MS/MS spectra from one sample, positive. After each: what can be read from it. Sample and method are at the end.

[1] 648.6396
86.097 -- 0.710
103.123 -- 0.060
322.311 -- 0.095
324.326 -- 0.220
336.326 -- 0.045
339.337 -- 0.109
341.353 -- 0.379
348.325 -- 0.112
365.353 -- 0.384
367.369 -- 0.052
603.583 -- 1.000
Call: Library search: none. Tentative formulas, best first: C41H82N3O2+, score 0.29. Losses from the precursor: C2H7N to 603.583. By mass alone: 103.123 C5H15N2+, 86.097 C5H12N+. Often a marker: 86.097 (leucine or isoleucine immonium); isomers are possible. It comes off at 522 s.

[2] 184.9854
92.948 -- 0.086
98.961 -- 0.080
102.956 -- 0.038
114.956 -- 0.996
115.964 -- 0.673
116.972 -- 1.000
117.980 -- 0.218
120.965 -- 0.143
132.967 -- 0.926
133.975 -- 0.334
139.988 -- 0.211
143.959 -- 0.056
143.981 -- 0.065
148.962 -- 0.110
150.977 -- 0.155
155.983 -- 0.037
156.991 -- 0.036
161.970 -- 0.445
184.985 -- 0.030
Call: Likely inorganic or metal-containing ion. Estimated probability 0.80. It comes off at 537 s.

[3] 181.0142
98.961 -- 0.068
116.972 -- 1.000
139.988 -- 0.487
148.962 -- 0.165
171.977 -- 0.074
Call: Likely inorganic or metal-containing ion. Estimated probability 0.80. It comes off at 529 s.

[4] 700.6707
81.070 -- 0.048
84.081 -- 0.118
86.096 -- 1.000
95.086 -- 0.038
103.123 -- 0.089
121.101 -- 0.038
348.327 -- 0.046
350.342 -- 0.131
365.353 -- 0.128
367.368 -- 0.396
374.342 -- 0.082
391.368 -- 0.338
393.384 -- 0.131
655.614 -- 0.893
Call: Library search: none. Tentative formulas, best first: C45H86N3O2+, score 0.34. Losses from the precursor: C2H7N to 655.614. By mass alone: 103.123 C5H15N2+, 86.096 C5H12N+, 84.081 C5H10N+. Often a marker: 86.096 (leucine or isoleucine immonium); isomers are possible. It comes off at 527 s.

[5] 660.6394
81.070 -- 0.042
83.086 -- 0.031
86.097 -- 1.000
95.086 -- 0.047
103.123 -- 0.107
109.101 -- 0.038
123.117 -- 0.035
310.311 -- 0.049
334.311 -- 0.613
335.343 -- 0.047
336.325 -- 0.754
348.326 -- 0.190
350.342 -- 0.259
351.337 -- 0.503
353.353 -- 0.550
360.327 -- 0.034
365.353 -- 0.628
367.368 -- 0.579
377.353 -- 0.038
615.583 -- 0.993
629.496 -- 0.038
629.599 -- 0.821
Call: Best ion formula, uncertain: C42H82N3O2+. Estimated probability 0.64. It comes off at 521 s.
Peaks:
  81.070 = C6H9+
  86.097 = C5H12N+
  95.086 = C7H11+
  103.123 = C5H15N2+
  310.311 = C20H40NO+
  334.311 = C22H40NO+
  335.343 = C22H43N2+
  336.325 = C22H42NO+
  348.326 = C23H42NO+
  350.342 = C23H44NO+
  351.337 = C22H43N2O+
  353.353 = C22H45N2O+
  365.353 = C23H45N2O+
  367.368 = C23H47N2O+
  615.583 = C40H75N2O2+ (C2H7N lost)
  629.599 = C41H77N2O2+ (CH5N lost)

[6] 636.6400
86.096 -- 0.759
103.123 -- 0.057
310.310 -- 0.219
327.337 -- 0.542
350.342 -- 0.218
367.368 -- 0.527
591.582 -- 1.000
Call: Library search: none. Tentative formulas, best first: C40H82N3O2+, score 0.45. Losses from the precursor: C2H7N to 591.582. By mass alone: 103.123 C5H15N2+, 86.096 C5H12N+. Often a marker: 86.096 (leucine or isoleucine immonium); isomers are possible. It comes off at 524 s.

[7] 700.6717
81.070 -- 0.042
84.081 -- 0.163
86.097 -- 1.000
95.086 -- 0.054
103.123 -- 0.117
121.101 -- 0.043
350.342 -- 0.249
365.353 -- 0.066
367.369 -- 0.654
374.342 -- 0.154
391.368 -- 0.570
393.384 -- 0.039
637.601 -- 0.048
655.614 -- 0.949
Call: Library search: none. Tentative formulas, best first: C45H86N3O2+, score 0.12. Losses from the precursor: C2H7N to 655.614. By mass alone: 103.123 C5H15N2+, 95.086 C7H11+, 86.097 C5H12N+, 84.081 C5H10N+. Often a marker: 86.097 (leucine or isoleucine immonium), 84.081 (lysine or pipecolate immonium); isomers are possible. It comes off at 540 s.

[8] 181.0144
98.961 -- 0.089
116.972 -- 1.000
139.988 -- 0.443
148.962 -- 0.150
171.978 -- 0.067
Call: Likely inorganic or metal-containing ion. Estimated probability 0.80. It comes off at 540 s.

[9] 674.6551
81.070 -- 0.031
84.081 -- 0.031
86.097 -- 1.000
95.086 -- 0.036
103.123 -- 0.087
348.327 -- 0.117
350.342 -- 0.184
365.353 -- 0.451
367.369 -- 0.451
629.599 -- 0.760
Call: Best ion formula, uncertain: C43H84N3O2+. Estimated probability 0.65. It comes off at 519 s.
Peaks:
  86.097 = C5H12N+
  103.123 = C5H15N2+
  348.327 = C23H42NO+
  350.342 = C23H44NO+
  365.353 = C23H45N2O+
  367.369 = C23H47N2O+
  629.599 = C41H77N2O2+ (C2H7N lost)

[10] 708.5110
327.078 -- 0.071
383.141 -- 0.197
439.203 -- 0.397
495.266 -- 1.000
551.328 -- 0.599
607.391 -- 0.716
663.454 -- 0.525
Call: Best ion formula, uncertain: C45H71ClNO3+. A better scan would help confirm this. Estimated probability 0.76. It comes off at 521 s.
Peaks:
  327.078 = C19H16ClO3+
  383.141 = C23H24ClO3+
  439.203 = C27H32ClO3+
  495.266 = C31H40ClO3+
  551.328 = C35H48ClO3+
  607.391 = C39H56ClO3+
  663.454 = C43H64ClO3+ (C2H7N lost)

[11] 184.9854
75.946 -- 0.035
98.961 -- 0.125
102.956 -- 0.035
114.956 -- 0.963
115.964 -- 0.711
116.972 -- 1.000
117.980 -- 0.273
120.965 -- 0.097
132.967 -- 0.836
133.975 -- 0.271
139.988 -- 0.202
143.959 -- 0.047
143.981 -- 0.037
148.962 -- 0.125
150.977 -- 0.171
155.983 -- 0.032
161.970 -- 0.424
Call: Likely inorganic or metal-containing ion. Estimated probability 0.80. It comes off at 532 s.

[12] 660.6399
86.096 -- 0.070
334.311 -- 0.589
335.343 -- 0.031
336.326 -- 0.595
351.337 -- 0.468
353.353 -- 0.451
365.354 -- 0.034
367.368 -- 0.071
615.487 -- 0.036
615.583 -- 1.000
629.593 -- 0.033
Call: Best ion formula, uncertain: C42H82N3O2+. Estimated probability 0.64. It comes off at 515 s.
Peaks:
  86.096 = C5H12N+
  334.311 = C22H40NO+
  336.326 = C22H42NO+
  351.337 = C22H43N2O+
  353.353 = C22H45N2O+
  367.368 = C23H47N2O+
  615.583 = C40H75N2O2+ (C2H7N lost)

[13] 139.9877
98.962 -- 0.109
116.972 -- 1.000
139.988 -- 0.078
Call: Likely inorganic or metal-containing ion. A better scan would help confirm this. Estimated probability 0.78. It comes off at 535 s.

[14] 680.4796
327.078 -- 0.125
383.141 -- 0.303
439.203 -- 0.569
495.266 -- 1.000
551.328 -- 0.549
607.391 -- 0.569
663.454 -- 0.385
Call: [M+NH4]+ of C42H63O4P, probably Tris(2,4-di-tert-butylphenyl)phosphate, CC(C)(C)c1ccc(OP(=O)(Oc2ccc(C(C)(C)C)cc2C(C)(C)C)Oc2ccc(C(C)(C)C)cc2C(C)(C)C)c(C(C)(C)C)c1. Class: Organic phosphoric acids and derivatives. Estimated probability 0.84. It comes off at 516 s.
Peaks:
  327.078 = C18H16O4P+
  383.141 = C22H24O4P+
  439.203 = C26H32O4P+
  495.266 = C30H40O4P+
  551.328 = C34H48O4P+
  607.391 = C38H56O4P+ (C4H11N lost)
  663.454 = C42H64O4P+ (NH3 lost)
Candidates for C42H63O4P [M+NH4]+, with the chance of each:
  0.84 Tris(2,4-di-tert-butylphenyl)phosphate, CC(C)(C)c1ccc(OP(=O)(Oc2ccc(C(C)(C)C)cc2C(C)(C)C)Oc2ccc(C(C)(C)C)cc2C(C)(C)C)c(C(C)(C)C)c1
  0.16 other

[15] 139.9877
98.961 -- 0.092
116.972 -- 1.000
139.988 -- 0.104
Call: Likely inorganic or metal-containing ion. Estimated probability 0.65. It comes off at 530 s.

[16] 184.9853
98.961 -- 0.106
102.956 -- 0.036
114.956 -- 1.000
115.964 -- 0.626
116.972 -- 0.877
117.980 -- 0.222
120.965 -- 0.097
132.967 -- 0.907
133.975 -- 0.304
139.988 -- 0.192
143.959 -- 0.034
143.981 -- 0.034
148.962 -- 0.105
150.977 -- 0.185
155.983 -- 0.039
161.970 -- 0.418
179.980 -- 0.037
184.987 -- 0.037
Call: Likely inorganic or metal-containing ion. Estimated probability 0.80. It comes off at 526 s.

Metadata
Sample origin: Homo sapiens
Mass spectrometer: Q Exactive
Method: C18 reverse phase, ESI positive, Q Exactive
Clinical group: no disease reported
Extract: methanol-water (1:1)
Material: tooth powder
Study: phase2 1000 teeth
